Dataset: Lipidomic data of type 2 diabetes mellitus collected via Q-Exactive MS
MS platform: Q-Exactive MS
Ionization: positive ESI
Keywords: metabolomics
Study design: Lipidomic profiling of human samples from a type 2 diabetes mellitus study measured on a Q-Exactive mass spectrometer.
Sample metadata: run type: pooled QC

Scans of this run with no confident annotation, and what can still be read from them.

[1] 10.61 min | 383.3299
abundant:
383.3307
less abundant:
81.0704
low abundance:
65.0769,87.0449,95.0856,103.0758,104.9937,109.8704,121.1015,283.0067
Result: The ion is C27H43O+. This scan alone may not settle the call. Confidence 0.93.
Candidates for C27H42O [M+H]+, with the chance of each: 3,5-cholestadien-7-one, CC(C)CCCC(C)C1CCC2C3C(=O)C=C4C=CCCC4(C)C3CCC12C (31%); CC(C)CCCC(C)C1CCC2C3=CC=C4CC(=O)CCC4(C)C3CCC21C (11%); CC(C)CCCC(C)C1CCC2C3C(C=O)=C4C=CCCC4(C)C3CCC12C (5%); something else (53%)

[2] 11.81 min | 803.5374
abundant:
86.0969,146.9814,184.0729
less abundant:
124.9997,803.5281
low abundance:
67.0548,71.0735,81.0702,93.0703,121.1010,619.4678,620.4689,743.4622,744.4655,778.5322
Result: Low-mass fragments fit 93.0703 C7H9+, 86.0969 C5H12N+, 81.0702 C6H9+. No formula scored well. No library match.

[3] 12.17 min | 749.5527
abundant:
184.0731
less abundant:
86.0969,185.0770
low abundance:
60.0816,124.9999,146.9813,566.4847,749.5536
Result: Ion formula probably C41H79N2NaO6P+. This ion alone may not settle the call. Confidence 0.75.

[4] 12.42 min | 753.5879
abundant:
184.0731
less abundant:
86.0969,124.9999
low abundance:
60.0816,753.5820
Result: Ion formula probably C41H83N2NaO6P+. This scan alone may not settle the call. Confidence 0.88.

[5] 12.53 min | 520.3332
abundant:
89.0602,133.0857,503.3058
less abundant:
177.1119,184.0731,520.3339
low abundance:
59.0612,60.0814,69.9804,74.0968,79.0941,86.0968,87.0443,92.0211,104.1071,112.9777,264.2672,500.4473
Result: Fragments: 133.0857 C6H13O3+, 89.0602 C4H9O2+. Likely undecaethylene glycol, OCCOCCOCCOCCOCCOCCOCCOCCOCCOCCOCCO (C22H46O12, [M+NH4]+). Confidence 0.83.
Candidates for C22H46O12 [M+NH4]+, with the chance of each: undecaethylene glycol, OCCOCCOCCOCCOCCOCCOCCOCCOCCOCCOCCO (83%); something else (17%)

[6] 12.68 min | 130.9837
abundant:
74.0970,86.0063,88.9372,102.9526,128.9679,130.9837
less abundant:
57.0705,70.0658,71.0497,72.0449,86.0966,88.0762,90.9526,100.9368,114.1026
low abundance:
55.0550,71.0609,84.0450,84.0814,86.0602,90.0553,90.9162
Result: Losses from the precursor: C2H4 to 102.9526, C3H6 to 88.9372. No formula scored well. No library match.

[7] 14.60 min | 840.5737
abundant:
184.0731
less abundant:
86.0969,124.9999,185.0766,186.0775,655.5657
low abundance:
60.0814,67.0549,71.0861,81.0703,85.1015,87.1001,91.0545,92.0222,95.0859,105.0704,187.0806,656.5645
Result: Ion formula probably C44H84NNaO10P+. This ion alone may not settle the call. Confidence 0.69.

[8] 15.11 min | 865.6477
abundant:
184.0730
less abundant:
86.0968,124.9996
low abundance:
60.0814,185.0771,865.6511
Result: A weak lead: PC 42:5, C50H90NO8P, [M+H]+. What was isolated is the M+1 isotope of that ion. Confidence 0.58.

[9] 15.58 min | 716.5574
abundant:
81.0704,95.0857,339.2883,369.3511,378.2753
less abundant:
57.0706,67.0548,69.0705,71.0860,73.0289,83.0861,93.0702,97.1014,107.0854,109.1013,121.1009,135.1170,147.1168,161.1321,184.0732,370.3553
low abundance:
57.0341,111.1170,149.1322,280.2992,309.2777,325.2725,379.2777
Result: Assigned ions: 95.0857 C7H11+, 81.0704 C6H9+. The ion is C40H79NO7P+. Confidence 0.92.

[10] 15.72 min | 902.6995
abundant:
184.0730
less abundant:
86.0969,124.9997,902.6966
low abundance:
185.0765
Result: Peaks explained: 184.0730 C5H15NO4P+, 124.9997 C2H6O4P+, 86.0969 C5H12N+. Ion C54H97NO7P+, likely [M+H]+ of C54H96NO7P; structure open. Confidence 0.85.

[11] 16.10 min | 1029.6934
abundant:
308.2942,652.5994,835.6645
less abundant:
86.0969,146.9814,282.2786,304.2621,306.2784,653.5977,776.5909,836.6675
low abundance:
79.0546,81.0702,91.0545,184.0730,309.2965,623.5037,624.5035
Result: Low-mass fragments fit 91.0545 C7H7+, 86.0969 C5H12N+, 81.0702 C6H9+. No formula scored well. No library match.

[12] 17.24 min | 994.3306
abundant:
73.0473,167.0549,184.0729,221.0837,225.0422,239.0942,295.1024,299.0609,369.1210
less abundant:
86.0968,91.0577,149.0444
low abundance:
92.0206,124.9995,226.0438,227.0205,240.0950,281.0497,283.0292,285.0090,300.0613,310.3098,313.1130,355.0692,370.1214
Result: Reads as siloxane background ion. Confidence 0.95.

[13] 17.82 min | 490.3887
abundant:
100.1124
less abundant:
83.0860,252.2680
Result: Assigned ions: 100.1124 C6H14N+, 83.0860 C6H11+. Ion formula probably C30H52NO4+. Confidence 0.87.

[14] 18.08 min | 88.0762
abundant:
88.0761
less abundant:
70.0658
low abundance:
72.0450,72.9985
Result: Losses from the precursor: H2O to 70.0658. Assigned ions: 72.0450 C3H6NO+, 70.0658 C4H8N+. The ion is C4H10NO+. Confidence 0.92.
Candidates, with the chance of each: Diethanolamine, OCCNCCO as [M+H-H2O]+ (28%); 1,2-dimethylaziridin-2-ol, CN1CC1(C)O as [M+H]+ (5%); 2-(1-Aziridinyl)ethanol, OCCN1CC1 as [M+H]+ (4%); something else (63%)

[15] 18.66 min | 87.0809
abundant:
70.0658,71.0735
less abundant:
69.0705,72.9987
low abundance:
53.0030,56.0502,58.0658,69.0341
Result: Losses from the precursor: H2O to 69.0705. Low-mass fragments fit 69.0705 C5H9+. No formula scored well. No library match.

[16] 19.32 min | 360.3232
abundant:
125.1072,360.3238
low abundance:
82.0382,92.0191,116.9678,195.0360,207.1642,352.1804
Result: The ion is C22H43NNaO+. This ion alone may not settle the call.

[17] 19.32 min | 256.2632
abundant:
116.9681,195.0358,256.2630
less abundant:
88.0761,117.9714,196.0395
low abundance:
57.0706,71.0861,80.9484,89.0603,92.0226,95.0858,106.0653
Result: Ion formula probably C16H34NO+. This spectrum alone may not be enough to confirm it. Much of the strong signal is not assigned to this ion.

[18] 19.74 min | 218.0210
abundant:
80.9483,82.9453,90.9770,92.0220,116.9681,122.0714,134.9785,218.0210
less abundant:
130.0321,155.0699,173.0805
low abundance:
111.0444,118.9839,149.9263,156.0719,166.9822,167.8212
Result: Reads as inorganic or metal-containing ion. Confidence 0.80.

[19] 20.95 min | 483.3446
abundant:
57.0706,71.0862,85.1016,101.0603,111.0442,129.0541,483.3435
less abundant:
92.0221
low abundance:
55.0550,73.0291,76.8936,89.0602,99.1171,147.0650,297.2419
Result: Ion C29H48NaO4+, likely [M+Na]+ of C29H48O4; structure open. Class: Benzene and substituted derivatives. This ion alone may not settle the call. Confidence 0.87.

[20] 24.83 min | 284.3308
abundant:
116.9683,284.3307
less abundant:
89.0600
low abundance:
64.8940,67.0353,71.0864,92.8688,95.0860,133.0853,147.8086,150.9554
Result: No formula scored well. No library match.
